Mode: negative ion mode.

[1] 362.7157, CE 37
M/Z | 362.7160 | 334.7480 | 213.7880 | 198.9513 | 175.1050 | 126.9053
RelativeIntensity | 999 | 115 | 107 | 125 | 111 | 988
Reads as inorganic or metal-containing ion. (p = 0.65). Elutes at 17.9 min.

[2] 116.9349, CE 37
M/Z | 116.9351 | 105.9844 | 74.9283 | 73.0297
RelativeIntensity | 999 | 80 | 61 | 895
Best ion formula, uncertain: C3H2Br-. The spectrum may be mixed. Elutes at 17.9 min.

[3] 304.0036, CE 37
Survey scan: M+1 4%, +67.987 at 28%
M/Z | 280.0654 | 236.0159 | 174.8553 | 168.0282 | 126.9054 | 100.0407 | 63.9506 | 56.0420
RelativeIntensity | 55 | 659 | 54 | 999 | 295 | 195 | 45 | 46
Probably not a sample metabolite as such: salt cluster ion, C7H9NO8Na3-. (p = 0.97). Elutes at 17.9 min.

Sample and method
Organism: Mus musculus
Mass spectrometer: Thermo Q Exactive Plus Orbitrap
Preparation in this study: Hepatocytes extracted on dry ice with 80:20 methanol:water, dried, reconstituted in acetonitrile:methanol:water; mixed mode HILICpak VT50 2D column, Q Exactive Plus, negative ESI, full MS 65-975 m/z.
Sample metadata: treatment: 5 mM glutamine resupply after glutamine-free medium; material: primary hepatocytes; genotype: wild type; time: 60 min after glutamine; chromatography: Other; HILICpak VT50 2D column (150 mm x 2.0 mm, 5 µm particle size, Shodex, Japan)
Study: GLS2KO vs WT mouse hepatocytes
Repository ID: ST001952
